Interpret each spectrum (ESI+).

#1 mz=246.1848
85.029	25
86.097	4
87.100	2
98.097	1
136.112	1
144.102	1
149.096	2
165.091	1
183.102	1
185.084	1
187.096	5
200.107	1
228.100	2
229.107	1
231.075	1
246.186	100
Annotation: Ion formula C16H24NO+; adduct and structure open. Another ion of the same compound would help confirm this. It comes off at 3.1 min.

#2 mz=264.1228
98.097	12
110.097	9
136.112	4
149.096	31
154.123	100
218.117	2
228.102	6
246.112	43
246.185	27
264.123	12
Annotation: Ion formula C14H18NO4+; adduct and structure open. It comes off at 3.1 min.

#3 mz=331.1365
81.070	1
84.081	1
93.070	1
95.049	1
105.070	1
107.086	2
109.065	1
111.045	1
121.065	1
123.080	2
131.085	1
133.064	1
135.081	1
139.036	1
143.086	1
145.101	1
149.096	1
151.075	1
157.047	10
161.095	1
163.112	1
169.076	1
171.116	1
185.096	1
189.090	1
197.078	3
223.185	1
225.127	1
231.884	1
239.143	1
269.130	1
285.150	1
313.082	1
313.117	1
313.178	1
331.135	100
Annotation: Fragments with one fitting formula: 149.096 C10H13O+, 145.101 C11H13+, 143.086 C11H11+, 135.081 C9H11O+, 131.085 C10H11+, 123.080 C8H11O+, 121.065 C8H9O+, 111.045 C6H7O2+, 109.065 C7H9O+, 107.086 C8H11+, 105.070 C8H9+, 95.049 C6H7O+, 93.070 C7H9+, 84.081 C5H10N+, 81.070 C6H9+. It comes off at 3.2 min.

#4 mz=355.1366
83.050	1
84.081	1
86.097	1
95.050	1
95.086	1
97.065	1
109.065	1
124.076	1
135.080	1
137.060	1
143.086	1
163.075	1
163.111	1
173.095	1
179.071	1
189.091	1
203.109	1
213.127	1
219.102	1
227.105	1
241.123	1
251.089	8	C11H16NaO5+
269.087	1
319.116	1
337.125	37	C15H22NaO7+ (H2O lost)
345.726	1
355.135	100	precursor
Annotation: Ion formula probably C15H24NaO8+. (p = 0.59). It comes off at 3.2 min.

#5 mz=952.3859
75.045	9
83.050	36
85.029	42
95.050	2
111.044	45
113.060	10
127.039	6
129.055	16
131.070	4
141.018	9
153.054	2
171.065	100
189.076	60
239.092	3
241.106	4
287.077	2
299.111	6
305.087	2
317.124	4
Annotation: Fragments with one fitting formula: 129.055 C6H9O3+, 127.039 C6H7O3+, 113.060 C6H9O2+, 111.044 C6H7O2+, 85.029 C4H5O2+, 83.050 C5H7O+, 75.045 C3H7O2+. It comes off at 3.2 min.

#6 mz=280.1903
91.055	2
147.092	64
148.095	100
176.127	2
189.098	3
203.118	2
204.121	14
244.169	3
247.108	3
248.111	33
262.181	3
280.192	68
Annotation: Ion formula probably C16H26NO3+. A better scan would help confirm this. Some main peaks are unassigned, so the spectrum may be mixed. It comes off at 3.2 min.

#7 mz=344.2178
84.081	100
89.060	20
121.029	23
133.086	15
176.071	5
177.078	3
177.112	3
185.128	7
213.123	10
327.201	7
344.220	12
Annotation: Candidate ion formulas, none certain: C16H30N3O5+ (score 0.67, explains 86%). The first would be C16H29N3O5 as [M+H]+. If C16H30N3O5+: fragments: 213.123 C10H17N2O3+, 185.128 C9H17N2O2+, 176.071 C10H10NO2+, 133.086 C6H13O3+, 121.029 C7H5O2+, 89.060 C4H9O2+, 84.081 C5H10N+. It comes off at 3.3 min.

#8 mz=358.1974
86.097	3
87.045	29	C4H7O2+
89.060	61	C4H9O2+
98.060	20	C5H8NO+
103.039	100	C4H7O3+
103.076	5	C5H11O2+
107.071	4
121.086	4
131.070	12	C6H11O3+
132.102	3
133.086	50	C6H13O3+
147.065	12	C6H11O4+
154.086	3
163.096	4
175.096	7	C8H15O4+
177.112	9	C8H17O4+
181.097	4
191.091	4	C8H15O5+
199.108	17	C9H15N2O3+
207.122	7	C9H19O5+
209.091	4
209.138	2
215.139	4
221.138	2
227.102	5	C10H15N2O4+
233.150	2
235.117	7	C10H19O6+
295.175	4
313.186	2
323.170	2
341.180	20
Annotation: Likely formula C16H27N3O6 ([M+H]+, ion C16H28N3O6+). (p = 0.75). It comes off at 3.4 min.

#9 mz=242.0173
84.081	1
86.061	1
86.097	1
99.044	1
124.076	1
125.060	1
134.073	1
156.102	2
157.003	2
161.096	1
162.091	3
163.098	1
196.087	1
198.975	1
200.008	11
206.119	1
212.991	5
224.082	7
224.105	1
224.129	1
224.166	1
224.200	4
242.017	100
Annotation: Mass differences fit C2H2O to 200.008. It comes off at 3.4 min.

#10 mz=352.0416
83.061	2	C4H7N2+
95.061	18	C5H7N2+
96.068	3
97.076	2	C5H9N2+
109.077	3	C6H9N2+
115.033	2	C4H7N2S+
125.071	2	C6H9N2O+
127.033	41	C5H7N2S+
139.033	11	C6H7N2S+
142.033	3	C6H8NOS+
143.118	4
170.027	8	C7H8NO2S+
194.027	4	C9H8NO2S+
217.019	4
225.999	3	C9H8NO2S2+
242.093	4	C13H12N3O2+
249.999	11	C11H8NO2S2+
251.031	5	C11H11N2OS2+
260.048	10	C12H10N3O2S+ (C2H4O2S lost)
261.056	5	C12H11N3O2S+•
264.002	3
265.011	2	C11H9N2O2S2+ (C3H5NO2 lost)
267.027	2	C11H11N2O2S2+ (C3H3NO2 lost)
275.071	7
279.025	7
280.033	2
288.253	3
293.029	8	C12H11N3O2S2+•
306.012	3
308.051	9
324.048	3	C13H14N3O3S2+ (CO lost)
334.074	2
334.132	2
334.168	2
334.202	2
352.042	100	precursor
Annotation: Likely formula C14H13N3O4S2 ([M+H]+, ion C14H14N3O4S2+). (p = 0.87). It comes off at 3.4 min.
Ranked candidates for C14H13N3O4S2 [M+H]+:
- Meloxicam, Cc1cnc(NC(=O)C2=C(O)c3ccccc3S(=O)(=O)N2C)s1, p=0.34
- none of these, p=0.66

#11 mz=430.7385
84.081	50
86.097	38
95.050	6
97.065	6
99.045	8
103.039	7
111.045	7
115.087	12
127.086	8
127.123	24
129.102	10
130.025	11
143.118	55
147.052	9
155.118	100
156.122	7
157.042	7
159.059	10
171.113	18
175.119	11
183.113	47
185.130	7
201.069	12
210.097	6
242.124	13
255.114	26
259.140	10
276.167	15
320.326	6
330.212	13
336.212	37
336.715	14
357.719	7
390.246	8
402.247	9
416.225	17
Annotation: Fragments with one fitting formula: 171.113 C8H15N2O2+, 155.118 C8H15N2O+, 143.118 C7H15N2O+, 129.102 C6H13N2O+, 127.123 C7H15N2+, 115.087 C5H11N2O+, 111.045 C6H7O2+, 103.039 C4H7O3+, 99.045 C5H7O2+, 97.065 C6H9O+, 86.097 C5H12N+, 84.081 C5H10N+. It comes off at 3.5 min.

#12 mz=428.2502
83.049	4	C5H7O+
86.097	7	C5H12N+
87.045	4	C4H7O2+
89.060	8	C4H9O2+
91.055	4	C7H7+
95.061	7	C5H7N2+
99.045	5	C5H7O2+
111.044	5	C6H7O2+
115.033	9
115.087	4	C5H11N2O+
127.033	31
137.060	4	C8H9O2+
138.054	4
139.032	7
143.118	100	C7H15N2O+
159.077	5	C6H11N2O3+
171.113	77	C8H15N2O2+
171.149	6	C9H19N2O+
212.140	7	C10H18N3O2+
225.160	11	C12H21N2O2+
230.113	5	C9H16N3O4+
258.145	69	C11H20N3O4+
270.181	11	C13H24N3O3+
285.146	4	C13H21N2O5+
287.129	4
313.149	4
326.048	12
329.102	4
329.180	10
347.112	5
375.144	9
393.155	11
410.172	6
411.121	5
411.169	8
411.221	5
Annotation: Likely formula C19H33N5O6 ([M+H]+, ion C19H34N5O6+). (p = 0.79). It comes off at 3.5 min.

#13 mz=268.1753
87.045	82	C4H7O2+
89.060	75	C4H9O2+
93.071	3
95.049	3
99.044	5	C5H7O2+
102.055	4
103.076	11	C5H11O2+
109.065	3
119.086	3
121.029	100	C7H5O2+
124.076	5
131.070	59	C6H11O3+
133.086	30	C6H13O3+
138.055	4
148.060	27
152.071	3
156.138	5	C9H18NO+
157.142	7
158.144	5
163.096	5	C7H15O4+
165.112	8	C7H17O4+
175.097	31	C8H15O4+ (C3H11NO2 lost)
177.112	20	C8H17O4+ (C3H9NO2 lost)
190.128	3
208.132	3
210.121	3
222.076	4
222.112	3
232.141	4
239.149	6	C10H23O6+ (CH3N lost)
250.111	6
250.152	10
250.180	4
250.206	4
251.081	16
251.149	20	C11H23O6+ (NH3 lost)
Annotation: Likely formula C11H22O6 ([M+NH4]+, ion C11H26NO6+). (p = 0.89). It comes off at 3.5 min.
Ranked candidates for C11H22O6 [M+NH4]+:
- COCCOCCOCCOCCOCC=O, p=0.21
- methyl 3-[2-[2-(2-methoxyethoxy)ethoxy]ethoxy]propanoate, COCCOCCOCCOCCC(=O)OC, p=0.14
- none of these, p=0.65

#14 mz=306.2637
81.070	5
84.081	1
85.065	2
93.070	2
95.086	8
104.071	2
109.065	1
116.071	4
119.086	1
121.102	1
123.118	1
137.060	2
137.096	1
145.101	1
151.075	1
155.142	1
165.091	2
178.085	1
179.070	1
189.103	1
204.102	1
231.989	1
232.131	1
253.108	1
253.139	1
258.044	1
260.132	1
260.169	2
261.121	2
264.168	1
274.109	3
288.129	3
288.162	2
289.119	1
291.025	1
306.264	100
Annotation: Ion formula probably C16H36NO4+. It comes off at 3.5 min.

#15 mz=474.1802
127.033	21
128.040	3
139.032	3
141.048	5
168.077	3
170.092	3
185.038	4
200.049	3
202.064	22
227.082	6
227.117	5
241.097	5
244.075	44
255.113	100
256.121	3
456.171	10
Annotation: No confident match or formula. It comes off at 3.6 min.

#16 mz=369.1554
118.065	3
121.029	3
174.055	23	C10H8NO2+
251.070	15	C16H11O3+
268.096	3
309.134	9	C17H17N4O2+ (C2H4O2 lost)
310.107	100	C18H16NO4+ (CH5N3 lost)
351.144	24
369.151	22
Annotation: Likely formula C19H20N4O4 ([M+H]+, ion C19H21N4O4+). (p = 0.80). It comes off at 3.6 min.

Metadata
Source given for the study: environmental samples
Mass spectrometer: Q Exactive
Preparation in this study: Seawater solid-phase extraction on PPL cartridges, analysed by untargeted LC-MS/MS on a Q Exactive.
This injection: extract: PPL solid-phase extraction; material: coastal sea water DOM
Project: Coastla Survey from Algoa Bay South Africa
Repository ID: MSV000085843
